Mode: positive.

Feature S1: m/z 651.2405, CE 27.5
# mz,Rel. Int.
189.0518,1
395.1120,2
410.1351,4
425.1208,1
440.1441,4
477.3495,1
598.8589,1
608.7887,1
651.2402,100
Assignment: Best ion formula, uncertain: C33H40NaO12+. Estimated probability 0.64.
Assigned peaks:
- 651.2402 = C33H40NaO12+ precursor
- 440.1441 = C22H25NaO8+•
- 425.1208 = C21H22NaO8+
- 189.0518 = C9H10NaO3+
Candidates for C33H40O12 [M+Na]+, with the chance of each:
- COc1cc(C(OC)C(CO)Oc2c(OC)cc(C3OCC4C(c5cc(OC)c(O)c(OC)c5)OCC34)cc2OC)ccc1O: 0.11
- something else: 0.89

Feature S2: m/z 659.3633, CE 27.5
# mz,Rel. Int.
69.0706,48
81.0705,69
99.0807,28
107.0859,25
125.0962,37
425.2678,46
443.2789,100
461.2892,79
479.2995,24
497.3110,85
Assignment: Likely formula C33H54O13 ([M+H]+, ion C33H55O13+). Class: Steroids and steroid derivatives. Estimated probability 0.94.
Assigned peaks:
- 497.3110 = C27H45O8+
- 479.2995 = C27H43O7+
- 461.2892 = C27H41O6+
- 125.0962 = C8H13O+
- 107.0859 = C8H11+
- 99.0807 = C6H11O+
- 81.0705 = C6H9+
- 69.0706 = C5H9+

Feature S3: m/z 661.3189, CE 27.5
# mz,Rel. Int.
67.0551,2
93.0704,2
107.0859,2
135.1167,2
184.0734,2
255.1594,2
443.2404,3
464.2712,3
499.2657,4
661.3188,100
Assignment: Neutral losses: C6H10O5 to 499.2657. Small ions: 135.1167 C10H15+, 107.0859 C8H11+, 93.0704 C7H9+. No formula scored well. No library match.

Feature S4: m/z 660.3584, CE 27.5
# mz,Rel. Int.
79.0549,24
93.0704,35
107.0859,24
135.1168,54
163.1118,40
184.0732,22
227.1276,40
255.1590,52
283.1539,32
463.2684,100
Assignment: Likely formula C32H50O13 ([M+NH4]+, ion C32H54NO13+). Estimated probability 0.80.
Assigned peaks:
- 463.2684 = C26H39O7+
- 283.1539 = C15H23O5+
- 255.1590 = C14H23O4+
- 227.1276 = C12H19O4+
- 184.0732 = C9H12O4+•
- 163.1118 = C11H15O+
- 135.1168 = C10H15+
- 107.0859 = C8H11+
- 93.0704 = C7H9+
- 79.0549 = C6H7+

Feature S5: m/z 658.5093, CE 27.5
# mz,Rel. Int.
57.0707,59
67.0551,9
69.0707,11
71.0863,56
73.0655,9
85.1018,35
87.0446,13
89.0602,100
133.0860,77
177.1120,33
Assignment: Tentatively C13-Alcohol-10-ethoxylate, CCCCCCCCCCCCCOCCOCCOCCOCCOCCOCCOCCOCCOCCOCCO or a related isomer (C33H68O11, [M+NH4]+). Class: Organooxygen compounds. Estimated probability 0.52.
Assigned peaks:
- 177.1120 = C8H17O4+
- 133.0860 = C6H13O3+
- 89.0602 = C4H9O2+
- 87.0446 = C4H7O2+
- 85.1018 = C6H13+
- 73.0655 = C4H9O+
- 71.0863 = C5H11+
- 69.0707 = C5H9+
- 67.0551 = C5H7+
- 57.0707 = C4H9+
Candidates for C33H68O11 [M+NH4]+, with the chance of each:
- C13-Alcohol-10-ethoxylate, CCCCCCCCCCCCCOCCOCCOCCOCCOCCOCCOCCOCCOCCOCCO: 0.38
- CC(C)CCCCCCCCCCOCCOCCOCCOCCOCCOCCOCCOCCOCCOCCO: 0.04
- something else: 0.58

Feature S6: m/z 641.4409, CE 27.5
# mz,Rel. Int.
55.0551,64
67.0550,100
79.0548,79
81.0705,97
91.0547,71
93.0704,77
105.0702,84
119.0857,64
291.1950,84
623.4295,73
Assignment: Neutral losses: H2O to 623.4295. Small ions: 119.0857 C9H11+, 105.0702 C8H9+, 93.0704 C7H9+, 91.0547 C7H7+, 81.0705 C6H9+, 79.0548 C6H7+. Often a marker: 91.0547 (benzyl or tropylium); isomers are possible. No formula scored well. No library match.

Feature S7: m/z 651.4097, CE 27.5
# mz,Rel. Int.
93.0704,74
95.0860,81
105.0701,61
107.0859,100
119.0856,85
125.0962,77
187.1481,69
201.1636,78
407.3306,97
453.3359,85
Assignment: [M+H]+ of C36H58O10; probably Arjunglucoside II, CC1(C)CCC2(C(=O)OC3OC(CO)C(O)C(O)C3O)CCC3(C)C(=CCC4C5(C)CC(O)C(O)C(C)(CO)C5CCC43C)C2C1 or a near isomer. Class: Prenol lipids. Estimated probability 0.71.
Assigned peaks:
- 453.3359 = C30H45O3+
- 407.3306 = C29H43O+
- 201.1636 = C15H21+
- 187.1481 = C14H19+
- 125.0962 = C8H13O+
- 119.0856 = C9H11+
- 107.0859 = C8H11+
- 105.0701 = C8H9+
- 95.0860 = C7H11+
- 93.0704 = C7H9+

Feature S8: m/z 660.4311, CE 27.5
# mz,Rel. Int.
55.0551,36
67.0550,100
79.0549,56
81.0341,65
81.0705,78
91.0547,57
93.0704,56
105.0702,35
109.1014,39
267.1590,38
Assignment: Small ions: 109.1014 C8H13+, 105.0702 C8H9+, 93.0704 C7H9+, 91.0547 C7H7+, 81.0705 C6H9+, 81.0341 C5H5O+, 79.0549 C6H7+. Often a marker: 91.0547 (benzyl or tropylium); isomers are possible. No formula scored well. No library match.

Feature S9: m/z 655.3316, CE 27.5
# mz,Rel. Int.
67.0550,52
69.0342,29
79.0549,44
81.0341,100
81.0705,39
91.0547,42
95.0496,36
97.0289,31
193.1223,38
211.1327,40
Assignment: Best ion formula, uncertain: C33H51O13+. Estimated probability 0.81.
Assigned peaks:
- 211.1327 = C12H19O3+
- 193.1223 = C12H17O2+
- 97.0289 = C5H5O2+
- 95.0496 = C6H7O+
- 91.0547 = C7H7+
- 81.0705 = C6H9+
- 81.0341 = C5H5O+
- 79.0549 = C6H7+
- 69.0342 = C4H5O+
- 67.0550 = C5H7+

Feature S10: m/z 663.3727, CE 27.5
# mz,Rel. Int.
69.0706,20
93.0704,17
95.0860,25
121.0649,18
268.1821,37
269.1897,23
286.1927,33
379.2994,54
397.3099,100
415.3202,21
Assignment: Best ion formula, uncertain: C36H55O11+. Estimated probability 0.81.
Assigned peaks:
- 415.3202 = C27H43O3+
- 397.3099 = C27H41O2+
- 379.2994 = C27H39O+
- 286.1927 = C19H26O2+•
- 269.1897 = C19H25O+
- 268.1821 = C19H24O+•
- 121.0649 = C8H9O+
- 95.0860 = C7H11+
- 93.0704 = C7H9+
- 69.0706 = C5H9+

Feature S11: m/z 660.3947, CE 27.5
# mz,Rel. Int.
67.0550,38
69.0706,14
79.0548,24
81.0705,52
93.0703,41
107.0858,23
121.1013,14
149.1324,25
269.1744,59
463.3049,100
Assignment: Likely formula C33H54O12 ([M+NH4]+, ion C33H58NO12+). Estimated probability 0.81.
Assigned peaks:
- 463.3049 = C27H43O6+
- 269.1744 = C15H25O4+
- 149.1324 = C11H17+
- 121.1013 = C9H13+
- 107.0858 = C8H11+
- 93.0703 = C7H9+
- 81.0705 = C6H9+
- 79.0548 = C6H7+
- 69.0706 = C5H9+
- 67.0550 = C5H7+

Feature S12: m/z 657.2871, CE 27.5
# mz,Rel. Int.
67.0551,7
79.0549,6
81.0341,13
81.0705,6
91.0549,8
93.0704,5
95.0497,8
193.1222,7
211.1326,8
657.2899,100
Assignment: Small ions: 95.0497 C6H7O+, 93.0704 C7H9+, 91.0549 C7H7+, 81.0705 C6H9+, 81.0341 C5H5O+, 79.0549 C6H7+. Often a marker: 91.0549 (benzyl or tropylium); isomers are possible. Candidate ion formulas, none certain: C33H46NaO12+, score 0.19. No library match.

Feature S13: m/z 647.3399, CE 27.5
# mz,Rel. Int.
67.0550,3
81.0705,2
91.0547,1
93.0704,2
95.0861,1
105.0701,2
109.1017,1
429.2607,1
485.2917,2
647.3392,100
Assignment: Likely formula C33H52O11 ([M+Na]+, ion C33H52NaO11+). Estimated probability 0.78.
Assigned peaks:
- 647.3392 = C33H52NaO11+ precursor
- 485.2917 = C29H41O6+
- 429.2607 = C24H38NaO5+
- 109.1017 = C8H13+
- 105.0701 = C8H9+
- 95.0861 = C7H11+
- 93.0704 = C7H9+
- 91.0547 = C7H7+
- 81.0705 = C6H9+
- 67.0550 = C5H7+

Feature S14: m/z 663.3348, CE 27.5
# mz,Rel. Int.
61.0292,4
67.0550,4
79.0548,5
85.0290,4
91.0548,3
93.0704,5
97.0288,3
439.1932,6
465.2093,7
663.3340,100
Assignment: Likely formula C33H52O12 ([M+Na]+, ion C33H52NaO12+). Estimated probability 0.81.
Assigned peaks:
- 663.3340 = C33H52NaO12+ precursor
- 465.2093 = C22H34NaO9+
- 439.1932 = C20H32NaO9+
- 97.0288 = C5H5O2+
- 93.0704 = C7H9+
- 91.0548 = C7H7+
- 85.0290 = C4H5O2+
- 79.0548 = C6H7+
- 67.0550 = C5H7+
- 61.0292 = C2H5O2+

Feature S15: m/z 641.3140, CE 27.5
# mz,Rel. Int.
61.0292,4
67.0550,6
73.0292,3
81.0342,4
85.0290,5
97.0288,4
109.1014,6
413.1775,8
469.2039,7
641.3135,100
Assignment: Best ion formula, uncertain: C30H50NaO13+. Estimated probability 0.59.
Assigned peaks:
- 641.3135 = C30H50NaO13+ precursor
- 469.2039 = C21H34NaO10+
- 413.1775 = C18H30NaO9+
- 109.1014 = C8H13+
- 97.0288 = C5H5O2+
- 85.0290 = C4H5O2+
- 81.0342 = C5H5O+
- 73.0292 = C3H5O2+
- 67.0550 = C5H7+
- 61.0292 = C2H5O2+

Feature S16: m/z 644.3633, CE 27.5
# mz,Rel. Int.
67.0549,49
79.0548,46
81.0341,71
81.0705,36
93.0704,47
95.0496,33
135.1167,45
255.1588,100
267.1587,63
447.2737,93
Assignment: Best ion formula, uncertain: C32H54NO12+. Estimated probability 0.63.
Assigned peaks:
- 447.2737 = C26H39O6+
- 267.1587 = C15H23O4+
- 255.1588 = C14H23O4+
- 135.1167 = C10H15+
- 95.0496 = C6H7O+
- 93.0704 = C7H9+
- 81.0705 = C6H9+
- 81.0341 = C5H5O+
- 79.0548 = C6H7+
- 67.0549 = C5H7+

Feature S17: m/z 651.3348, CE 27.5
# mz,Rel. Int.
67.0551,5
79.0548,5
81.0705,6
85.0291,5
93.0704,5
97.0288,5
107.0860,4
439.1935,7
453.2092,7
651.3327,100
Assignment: Likely formula C32H52O12 ([M+Na]+, ion C32H52NaO12+). Estimated probability 0.89.
Assigned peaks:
- 651.3327 = C32H52NaO12+ precursor
- 453.2092 = C21H34NaO9+
- 439.1935 = C20H32NaO9+
- 107.0860 = C8H11+
- 97.0288 = C5H5O2+
- 93.0704 = C7H9+
- 85.0291 = C4H5O2+
- 81.0705 = C6H9+
- 79.0548 = C6H7+
- 67.0551 = C5H7+

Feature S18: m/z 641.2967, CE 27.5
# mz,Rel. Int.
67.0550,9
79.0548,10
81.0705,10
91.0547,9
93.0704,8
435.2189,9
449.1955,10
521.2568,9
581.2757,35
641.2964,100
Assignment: Neutral losses: C2H4O2 to 581.2757. Small ions: 93.0704 C7H9+, 91.0547 C7H7+, 81.0705 C6H9+, 79.0548 C6H7+. Often a marker: 91.0547 (benzyl or tropylium); isomers are possible. No formula scored well. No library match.

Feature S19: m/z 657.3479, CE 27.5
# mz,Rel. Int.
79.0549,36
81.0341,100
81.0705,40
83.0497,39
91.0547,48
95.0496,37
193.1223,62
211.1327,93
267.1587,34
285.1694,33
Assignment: Likely formula C33H52O13 ([M+H]+, ion C33H53O13+). Estimated probability 0.75.
Assigned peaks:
- 285.1694 = C15H25O5+
- 267.1587 = C15H23O4+
- 211.1327 = C12H19O3+
- 193.1223 = C12H17O2+
- 95.0496 = C6H7O+
- 91.0547 = C7H7+
- 83.0497 = C5H7O+
- 81.0705 = C6H9+
- 81.0341 = C5H5O+
- 79.0549 = C6H7+

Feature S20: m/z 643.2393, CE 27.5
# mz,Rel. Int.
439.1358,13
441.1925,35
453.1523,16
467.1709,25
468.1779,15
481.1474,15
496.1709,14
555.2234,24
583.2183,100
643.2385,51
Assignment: Best ion formula, uncertain: C34H35N4O9+. Estimated probability 0.81.
Assigned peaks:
- 643.2385 = C34H35N4O9+ precursor
- 583.2183 = C32H31N4O7+ loss of C2H4O2
- 555.2234 = C31H31N4O6+ loss of C3H4O3
- 496.1709 = C25H26N3O8+
- 481.1474 = C24H23N3O8+•
- 468.1779 = C24H26N3O7+
- 453.1523 = C23H23N3O7+•

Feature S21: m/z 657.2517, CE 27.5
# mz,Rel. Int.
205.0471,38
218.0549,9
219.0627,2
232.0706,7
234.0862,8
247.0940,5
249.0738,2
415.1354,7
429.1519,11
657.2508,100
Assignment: Likely formula C32H42O13 ([M+Na]+, ion C32H42NaO13+). Estimated probability 0.85.
Assigned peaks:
- 657.2508 = C32H42NaO13+ precursor
- 429.1519 = C21H26NaO8+
- 415.1354 = C20H24NaO8+
- 249.0738 = C11H14NaO5+
- 247.0940 = C12H16NaO4+
- 234.0862 = C11H15NaO4+•
- 232.0706 = C11H13NaO4+•
- 219.0627 = C10H12NaO4+
- 218.0549 = C10H11NaO4+•
- 205.0471 = C9H10NaO4+
Candidates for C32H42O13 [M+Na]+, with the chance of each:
- COc1cc(C(O)C(CO)Oc2c(OC)cc(C(O)C(CO)Oc3c(OC)cc(CCCO)cc3OC)cc2OC)ccc1O (in silico): 0.13
- something else: 0.87

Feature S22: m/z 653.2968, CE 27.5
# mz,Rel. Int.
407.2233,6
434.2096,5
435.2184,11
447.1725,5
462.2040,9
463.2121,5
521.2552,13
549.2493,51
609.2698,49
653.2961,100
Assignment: Best ion formula, uncertain: C37H41N4O7+. Estimated probability 0.63.
Assigned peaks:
- 653.2961 = C37H41N4O7+ precursor
- 609.2698 = C35H37N4O6+ loss of C2H4O
- 549.2493 = C33H33N4O4+
- 521.2552 = C32H33N4O3+
- 462.2040 = C26H28N3O5+
- 447.1725 = C29H23N2O3+

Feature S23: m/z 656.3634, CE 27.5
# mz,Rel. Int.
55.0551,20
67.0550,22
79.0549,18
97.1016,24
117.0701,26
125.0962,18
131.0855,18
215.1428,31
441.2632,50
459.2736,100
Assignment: Likely formula C33H50O12 ([M+NH4]+, ion C33H54NO12+). Estimated probability 0.81.
Assigned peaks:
- 459.2736 = C27H39O6+
- 215.1428 = C15H19O+
- 131.0855 = C10H11+
- 125.0962 = C8H13O+
- 117.0701 = C9H9+
- 97.1016 = C7H13+
- 79.0549 = C6H7+
- 67.0550 = C5H7+
- 55.0551 = C4H7+

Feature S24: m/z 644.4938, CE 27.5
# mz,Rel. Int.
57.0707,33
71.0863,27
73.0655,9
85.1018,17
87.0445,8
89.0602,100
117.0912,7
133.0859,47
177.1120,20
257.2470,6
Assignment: Tentatively CCCCCCCCCCCCOCCOCCOCCOCCOCCOCCOCCOCCOCCOCCO or a related isomer (C32H66O11, [M+NH4]+). Class: Organooxygen compounds. Estimated probability 0.53.
Assigned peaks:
- 257.2470 = C16H33O2+
- 177.1120 = C8H17O4+
- 133.0859 = C6H13O3+
- 117.0912 = C6H13O2+
- 89.0602 = C4H9O2+
- 87.0445 = C4H7O2+
- 85.1018 = C6H13+
- 73.0655 = C4H9O+
- 71.0863 = C5H11+
- 57.0707 = C4H9+
Candidates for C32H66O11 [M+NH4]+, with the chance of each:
- CCCCCCCCCCCCOCCOCCOCCOCCOCCOCCOCCOCCOCCOCCO: 0.53
- something else: 0.47

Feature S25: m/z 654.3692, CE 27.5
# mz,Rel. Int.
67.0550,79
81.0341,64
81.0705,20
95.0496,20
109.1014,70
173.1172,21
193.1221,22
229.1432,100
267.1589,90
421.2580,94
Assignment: Small ions: 173.1172 C9H17O3+, 109.1014 C8H13+, 95.0496 C6H7O+, 81.0705 C6H9+, 81.0341 C5H5O+, 67.0550 C5H7+. No formula scored well. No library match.

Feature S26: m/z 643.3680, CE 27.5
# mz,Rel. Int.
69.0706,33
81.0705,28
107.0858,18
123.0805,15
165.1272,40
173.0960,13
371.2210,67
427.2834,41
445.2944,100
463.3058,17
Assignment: Tentatively CC(C)(O)CCC(O)C(C)(OC1OC(CO)C(O)C(O)C1O)C1CCC2(O)C3=CC(=O)C4CC(O)C(O)CC4(C)C3CCC12C or a related isomer (C33H54O12, [M+H]+). Class: Steroids and steroid derivatives. Estimated probability 0.52.
Assigned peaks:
- 463.3058 = C27H43O6+
- 445.2944 = C27H41O5+
- 173.0960 = C12H13O+
- 165.1272 = C11H17O+
- 123.0805 = C8H11O+
- 107.0858 = C8H11+
- 81.0705 = C6H9+
- 69.0706 = C5H9+
Candidates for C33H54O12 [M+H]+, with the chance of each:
- CC(C)(CCC(O)C(C)(O)C1CCC2(O)C3=CC(=O)C4CC(O)C(O)CC4(C)C3CCC12C)OC1OC(CO)C(O)C(O)C1O: 0.04
- CC(C)(O)CCC(O)C(C)(OC1OC(CO)C(O)C(O)C1O)C1CCC2(O)C3=CC(=O)C4CC(O)C(O)CC4(C)C3CCC12C: 0.03
- CC(C)(O)CCC(OC1OC(CO)C(O)C(O)C1O)C(C)(O)C1CCC2(O)C3=CC(=O)C4CC(O)C(O)CC4(C)C3CCC12C: 0.03
- something else: 0.90

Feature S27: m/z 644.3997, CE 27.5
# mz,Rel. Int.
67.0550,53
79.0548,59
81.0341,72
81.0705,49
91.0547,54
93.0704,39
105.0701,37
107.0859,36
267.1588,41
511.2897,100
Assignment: Small ions: 107.0859 C8H11+, 105.0701 C8H9+, 93.0704 C7H9+, 91.0547 C7H7+, 81.0705 C6H9+, 81.0341 C5H5O+, 79.0548 C6H7+. Often a marker: 91.0547 (benzyl or tropylium); isomers are possible. No formula scored well. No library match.

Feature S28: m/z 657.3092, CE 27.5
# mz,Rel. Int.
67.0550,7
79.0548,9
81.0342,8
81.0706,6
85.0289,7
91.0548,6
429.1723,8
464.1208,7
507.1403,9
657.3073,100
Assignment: Small ions: 91.0548 C7H7+, 85.0289 C4H5O2+, 81.0706 C6H9+, 81.0342 C5H5O+, 79.0548 C6H7+, 67.0550 C5H7+. Often a marker: 91.0548 (benzyl or tropylium); isomers are possible. No formula scored well. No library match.

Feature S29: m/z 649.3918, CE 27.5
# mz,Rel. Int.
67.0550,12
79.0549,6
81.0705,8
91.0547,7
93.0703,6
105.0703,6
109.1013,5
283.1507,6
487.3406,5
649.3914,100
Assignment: Neutral losses: C6H10O5 to 487.3406. Small ions: 109.1013 C8H13+, 105.0703 C8H9+, 93.0703 C7H9+, 91.0547 C7H7+, 81.0705 C6H9+, 79.0549 C6H7+, 67.0550 C5H7+. Often a marker: 91.0547 (benzyl or tropylium); isomers are possible. No formula scored well. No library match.

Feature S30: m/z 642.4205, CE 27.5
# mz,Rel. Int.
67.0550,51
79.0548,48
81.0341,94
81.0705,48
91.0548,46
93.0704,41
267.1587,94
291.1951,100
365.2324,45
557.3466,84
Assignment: Candidate ion formulas, none certain: C34H60NO10+, score 0.65. Assuming C34H60NO10+: fragments: 557.3466 C33H49O7+, 365.2324 C21H33O5+, 291.1951 C18H27O3+, 267.1587 C15H23O4+, 93.0704 C7H9+, 91.0548 C7H7+, 81.0705 C6H9+, 81.0341 C5H5O+, 79.0548 C6H7+, 67.0550 C5H7+. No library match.

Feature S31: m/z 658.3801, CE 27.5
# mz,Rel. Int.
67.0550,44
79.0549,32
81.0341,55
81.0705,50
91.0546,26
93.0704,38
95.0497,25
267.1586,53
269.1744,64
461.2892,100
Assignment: A weak lead: MGDG 24:5;O2, C33H52O12, [M+NH4]+. Estimated probability 0.54.
Assigned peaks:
- 461.2892 = C27H41O6+
- 269.1744 = C15H25O4+
- 267.1586 = C15H23O4+
- 95.0497 = C6H7O+
- 93.0704 = C7H9+
- 91.0546 = C7H7+
- 81.0705 = C6H9+
- 81.0341 = C5H5O+
- 79.0549 = C6H7+
- 67.0550 = C5H7+

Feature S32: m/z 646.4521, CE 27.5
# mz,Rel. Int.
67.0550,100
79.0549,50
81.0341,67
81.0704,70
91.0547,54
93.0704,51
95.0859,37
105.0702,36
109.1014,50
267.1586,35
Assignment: Best ion formula, uncertain: C34H64NO10+. Estimated probability 0.56.
Assigned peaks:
- 267.1586 = C15H23O4+
- 109.1014 = C8H13+
- 105.0702 = C8H9+
- 95.0859 = C7H11+
- 93.0704 = C7H9+
- 91.0547 = C7H7+
- 81.0704 = C6H9+
- 81.0341 = C5H5O+
- 79.0549 = C6H7+
- 67.0550 = C5H7+

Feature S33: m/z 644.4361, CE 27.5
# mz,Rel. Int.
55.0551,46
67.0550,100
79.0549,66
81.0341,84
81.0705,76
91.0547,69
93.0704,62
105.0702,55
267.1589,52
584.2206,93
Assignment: Small ions: 105.0702 C8H9+, 93.0704 C7H9+, 91.0547 C7H7+, 81.0705 C6H9+, 81.0341 C5H5O+, 79.0549 C6H7+. Often a marker: 91.0547 (benzyl or tropylium); isomers are possible. No formula scored well. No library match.

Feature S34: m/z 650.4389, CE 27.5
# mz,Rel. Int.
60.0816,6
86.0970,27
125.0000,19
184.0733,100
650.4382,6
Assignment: Likely the lipid PC 25:1;O (C33H65NO9P, [M]+). Estimated probability 0.70.
Assigned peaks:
- 650.4382 = C33H65NO9P+ precursor
- 184.0733 = C5H15NO4P+
- 125.0000 = C2H6O4P+
- 86.0970 = C5H12N+
- 60.0816 = C3H10N+

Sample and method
Study organism: Stachyurus yunnanensis
MS platform: Q Exactive
Project: Reference metabolome of Stachyurus yunnanensis, several tissues, redundant spectra removed
